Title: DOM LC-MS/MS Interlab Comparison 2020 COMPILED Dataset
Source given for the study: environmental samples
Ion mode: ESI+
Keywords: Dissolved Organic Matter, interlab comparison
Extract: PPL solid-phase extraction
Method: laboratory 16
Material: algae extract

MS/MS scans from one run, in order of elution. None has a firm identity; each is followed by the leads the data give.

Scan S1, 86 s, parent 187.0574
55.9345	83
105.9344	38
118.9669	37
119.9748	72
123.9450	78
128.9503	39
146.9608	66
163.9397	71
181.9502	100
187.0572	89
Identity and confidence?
Reads as inorganic or metal-containing ion.

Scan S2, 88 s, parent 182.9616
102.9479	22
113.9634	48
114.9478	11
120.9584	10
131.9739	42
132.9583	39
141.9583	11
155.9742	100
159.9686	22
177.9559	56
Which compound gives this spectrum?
Reads as inorganic or metal-containing ion.

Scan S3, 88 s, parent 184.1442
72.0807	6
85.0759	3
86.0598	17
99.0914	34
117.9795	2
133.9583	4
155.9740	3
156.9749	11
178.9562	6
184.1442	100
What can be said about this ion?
Ion formula probably C9H18N3O+. This spectrum alone may not be enough to confirm it.
Annotated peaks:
72.0807: C4H10N+
85.0759: C4H9N2+
86.0598: C4H8NO+
99.0914: C5H11N2+
184.1442: precursor

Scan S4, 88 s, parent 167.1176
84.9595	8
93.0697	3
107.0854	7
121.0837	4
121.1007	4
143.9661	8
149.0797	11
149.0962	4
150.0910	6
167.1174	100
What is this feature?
Ion formula probably C9H15N2O+.

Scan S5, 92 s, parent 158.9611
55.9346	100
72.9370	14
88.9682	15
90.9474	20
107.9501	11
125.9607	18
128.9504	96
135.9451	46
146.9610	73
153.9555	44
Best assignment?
Reads as inorganic or metal-containing ion.

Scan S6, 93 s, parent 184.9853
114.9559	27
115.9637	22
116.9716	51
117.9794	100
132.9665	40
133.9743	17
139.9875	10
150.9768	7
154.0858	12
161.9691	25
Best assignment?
Reads as inorganic or metal-containing ion.

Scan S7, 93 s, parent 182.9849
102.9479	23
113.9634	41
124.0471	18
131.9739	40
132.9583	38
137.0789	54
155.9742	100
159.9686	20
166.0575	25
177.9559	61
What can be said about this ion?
Reads as inorganic or metal-containing ion.

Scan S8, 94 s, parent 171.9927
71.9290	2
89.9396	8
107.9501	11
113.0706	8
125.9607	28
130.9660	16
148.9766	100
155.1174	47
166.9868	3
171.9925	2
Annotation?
Reads as inorganic or metal-containing ion.

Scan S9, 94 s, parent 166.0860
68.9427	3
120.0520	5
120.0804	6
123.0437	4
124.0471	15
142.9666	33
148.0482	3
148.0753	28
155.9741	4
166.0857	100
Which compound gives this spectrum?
Likely formula C9H11NO2 ([M+H]+, ion C9H12NO2+).

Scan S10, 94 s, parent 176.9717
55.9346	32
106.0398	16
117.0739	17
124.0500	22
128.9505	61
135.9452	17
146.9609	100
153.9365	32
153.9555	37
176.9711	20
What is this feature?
Reads as inorganic or metal-containing ion.

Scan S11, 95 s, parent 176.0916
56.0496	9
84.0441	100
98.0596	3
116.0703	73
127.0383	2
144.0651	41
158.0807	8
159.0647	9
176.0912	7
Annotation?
[M+H]+ of C7H13NO4; best candidate, uncertain: dimethyl 2-aminopentanedioate, COC(=O)CCC(N)C(=O)OC. Class: Carboxylic acids and derivatives.
Ranked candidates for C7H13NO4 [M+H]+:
dimethyl 2-aminopentanedioate, COC(=O)CCC(N)C(=O)OC, p=0.70
other, p=0.30
Annotated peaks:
56.0496: C3H6N+
84.0441: C4H6NO+
116.0703: C5H10NO2+
144.0651: C6H10NO3+
158.0807: C7H12NO3+
159.0647: C7H11O4+
176.0912: precursor

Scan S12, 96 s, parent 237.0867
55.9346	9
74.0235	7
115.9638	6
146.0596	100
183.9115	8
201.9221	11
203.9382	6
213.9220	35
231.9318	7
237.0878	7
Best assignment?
Ion formula probably C11H13N2O4+.
Ranked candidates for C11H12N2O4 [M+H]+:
3-(3-hydroxy-2-oxo-2,3-dihydro-1H-indol-3-yl)-alanine, NC(CC1(O)C(=O)Nc2ccccc21)C(=O)O, p=0.19
2-amino-3-[(3S)-3-hydroperoxyindol-3-yl]propanoic acid, NC(CC1(OO)C=Nc2ccccc21)C(=O)O, p=0.04
other, p=0.77
Annotated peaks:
74.0235: C2H4NO2+
146.0596: C9H8NO+
237.0878: precursor

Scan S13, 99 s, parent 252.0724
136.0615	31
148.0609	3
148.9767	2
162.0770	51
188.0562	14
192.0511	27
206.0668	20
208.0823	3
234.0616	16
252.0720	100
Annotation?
[M+H]+ of C9H9N5O4, probably 2-(9H-purin-6-ylamino)butanedioic acid, O=C(O)CC(Nc1ncnc2[nH]cnc12)C(=O)O. Class: Carboxylic acids and derivatives.
Ranked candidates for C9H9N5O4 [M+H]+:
2-(9H-purin-6-ylamino)butanedioic acid, O=C(O)CC(Nc1ncnc2[nH]cnc12)C(=O)O, p=0.70
other, p=0.30
Annotated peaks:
136.0615: C5H6N5+ protonated adenine
162.0770: C7H8N5+
188.0562: C8H6N5O+
192.0511: C7H6N5O2+ (piece *C(Nc1ncnc2[nH]cnc12)C(=O)O)
206.0668: C8H8N5O2+
208.0823: C8H10N5O2+
234.0616: C9H8N5O3+
252.0720: precursor

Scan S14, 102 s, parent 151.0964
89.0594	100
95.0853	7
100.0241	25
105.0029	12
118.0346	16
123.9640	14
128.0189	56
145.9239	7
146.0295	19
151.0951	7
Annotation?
Likely formula C6H14O4 ([M+H]+, ion C6H15O4+). Some main peaks are unassigned, so the spectrum may be mixed.

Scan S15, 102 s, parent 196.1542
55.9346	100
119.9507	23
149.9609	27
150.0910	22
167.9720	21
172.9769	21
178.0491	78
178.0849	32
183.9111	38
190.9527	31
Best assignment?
Unknown.

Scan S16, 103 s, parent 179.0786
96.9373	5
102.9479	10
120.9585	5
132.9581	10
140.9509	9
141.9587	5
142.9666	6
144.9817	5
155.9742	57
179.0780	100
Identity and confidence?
Ion formula C7H12N2NaO2+; adduct and structure open. This ion alone may not settle the call.

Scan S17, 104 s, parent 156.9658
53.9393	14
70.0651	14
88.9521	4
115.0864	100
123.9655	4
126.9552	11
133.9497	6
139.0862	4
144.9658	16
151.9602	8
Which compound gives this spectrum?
Reads as inorganic or metal-containing ion.

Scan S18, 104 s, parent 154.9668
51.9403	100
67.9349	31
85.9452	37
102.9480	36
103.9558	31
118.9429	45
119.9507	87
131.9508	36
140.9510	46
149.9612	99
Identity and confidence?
Reads as inorganic or metal-containing ion.

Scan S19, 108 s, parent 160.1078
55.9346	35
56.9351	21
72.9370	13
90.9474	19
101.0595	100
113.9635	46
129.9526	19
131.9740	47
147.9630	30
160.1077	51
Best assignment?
Ion formula C6H14N3O2+; adduct and structure open. A better scan would help confirm this. Some main peaks are unassigned, so the spectrum may be mixed.

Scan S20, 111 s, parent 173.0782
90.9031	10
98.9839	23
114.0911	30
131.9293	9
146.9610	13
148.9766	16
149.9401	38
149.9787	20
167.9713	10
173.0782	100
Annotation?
Reads as inorganic or metal-containing ion. A better scan would help confirm this.

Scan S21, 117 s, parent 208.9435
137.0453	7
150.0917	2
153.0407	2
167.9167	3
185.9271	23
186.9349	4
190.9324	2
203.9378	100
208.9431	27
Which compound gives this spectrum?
Reads as inorganic or metal-containing ion.

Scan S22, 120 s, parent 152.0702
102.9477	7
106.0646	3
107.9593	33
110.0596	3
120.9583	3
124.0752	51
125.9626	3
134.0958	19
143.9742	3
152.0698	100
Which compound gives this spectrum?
Ion formula C8H10NO2+; adduct and structure open. A better scan would help confirm this.

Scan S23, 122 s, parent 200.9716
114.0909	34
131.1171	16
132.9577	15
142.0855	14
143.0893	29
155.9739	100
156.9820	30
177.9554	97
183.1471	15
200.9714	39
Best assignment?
Likely iron adduct ion: FeC5H7NO4+.

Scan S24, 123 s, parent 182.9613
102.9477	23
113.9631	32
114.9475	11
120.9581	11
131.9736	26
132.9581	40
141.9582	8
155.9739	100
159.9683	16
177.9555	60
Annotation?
Reads as inorganic or metal-containing ion.

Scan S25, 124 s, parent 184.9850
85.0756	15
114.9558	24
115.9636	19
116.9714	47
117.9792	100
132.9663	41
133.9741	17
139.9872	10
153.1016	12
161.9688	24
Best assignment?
Reads as inorganic or metal-containing ion.

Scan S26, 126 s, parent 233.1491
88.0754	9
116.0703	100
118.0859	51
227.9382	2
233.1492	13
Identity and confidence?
Likely formula C10H20N2O4 ([M+H]+, ion C10H21N2O4+).
Ranked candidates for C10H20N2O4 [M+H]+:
2-[bis(2-hydroxyethyl)amino]-1-morpholin-4-ylethanone, O=C(CN(CCO)CCO)N1CCOCC1, p=0.13
OCCN1CCOC1C1OCCN1CCO, p=0.05
other, p=0.82
Annotated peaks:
88.0754: C4H10NO+
116.0703: C5H10NO2+
118.0859: C5H12NO2+
233.1492: precursor

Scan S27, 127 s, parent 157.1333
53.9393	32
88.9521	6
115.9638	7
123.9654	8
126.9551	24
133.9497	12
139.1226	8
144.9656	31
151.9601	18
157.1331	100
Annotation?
Ion formula probably C8H17N2O+. This spectrum alone may not be enough to confirm it. Some main peaks are unassigned, so the spectrum may be mixed.

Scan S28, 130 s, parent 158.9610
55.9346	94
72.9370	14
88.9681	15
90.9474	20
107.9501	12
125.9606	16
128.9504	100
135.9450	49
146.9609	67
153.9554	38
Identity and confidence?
Reads as inorganic or metal-containing ion.

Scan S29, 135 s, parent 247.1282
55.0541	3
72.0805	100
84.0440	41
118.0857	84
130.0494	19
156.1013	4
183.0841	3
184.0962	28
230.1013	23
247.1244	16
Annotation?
[M+H]+ of C10H18N2O5, probably gamma-glutamylvaline, CC(C)C(NC(=O)CCC(N)C(=O)O)C(=O)O. Class: Carboxylic acids and derivatives.
Ranked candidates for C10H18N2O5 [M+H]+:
gamma-glutamylvaline, CC(C)C(NC(=O)CCC(N)C(=O)O)C(=O)O, p=0.71
2-amino-5-[[(1S)-1-carboxybutyl]amino]-5-oxopentanoic acid, CCCC(NC(=O)CCC(N)C(=O)O)C(=O)O, p=0.04
other, p=0.25
Annotated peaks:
72.0805: C4H10N+ valine immonium
84.0440: C4H6NO+
118.0857: C5H12NO2+ (piece *NC(C(=O)O)C(C)C)
130.0494: C5H8NO3+ (piece *C(=O)CCC(N)C(=O)O)
156.1013: C8H14NO2+
184.0962: C9H14NO3+
230.1013: C10H16NO5+

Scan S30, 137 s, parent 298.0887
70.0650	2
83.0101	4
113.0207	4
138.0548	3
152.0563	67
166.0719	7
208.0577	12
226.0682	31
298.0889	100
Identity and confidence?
Ion formula probably C11H17NNaO7+. A better scan would help confirm this.

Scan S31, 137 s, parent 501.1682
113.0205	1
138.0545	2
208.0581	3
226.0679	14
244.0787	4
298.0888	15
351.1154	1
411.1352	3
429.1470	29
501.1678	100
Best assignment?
[M+Na]+ of C19H30N2O12, probably (NAG)(anNAM)-None, CC(=O)NC1C(OC2C3COC(O3)C(NC(C)=O)C2OC(C)C(=O)O)OC(CO)C(O)C1O.
Ranked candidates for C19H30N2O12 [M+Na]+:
(NAG)(anNAM)-None, CC(=O)NC1C(OC2C3COC(O3)C(NC(C)=O)C2OC(C)C(=O)O)OC(CO)C(O)C1O, p=0.77
other, p=0.23
Annotated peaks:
138.0545: C7H8NO2+
208.0581: C8H11NNaO4+
226.0679: C8H13NNaO5+
244.0787: C8H15NNaO6+
298.0888: C11H17NNaO7+
351.1154: C14H20N2NaO7+
411.1352: C16H24N2NaO9+
429.1470: C16H26N2NaO10+
501.1678: precursor

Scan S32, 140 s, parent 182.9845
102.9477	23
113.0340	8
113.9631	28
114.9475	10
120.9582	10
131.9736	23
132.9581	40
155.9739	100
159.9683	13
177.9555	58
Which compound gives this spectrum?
Reads as inorganic or metal-containing ion.

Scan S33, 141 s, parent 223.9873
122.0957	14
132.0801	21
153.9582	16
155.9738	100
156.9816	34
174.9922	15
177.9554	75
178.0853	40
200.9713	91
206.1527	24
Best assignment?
Reads as inorganic or metal-containing ion.

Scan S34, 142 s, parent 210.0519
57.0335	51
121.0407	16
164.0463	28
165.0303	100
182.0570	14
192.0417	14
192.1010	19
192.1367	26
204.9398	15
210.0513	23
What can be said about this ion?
Likely calcium adduct ion: CaC4H14N2O5+.
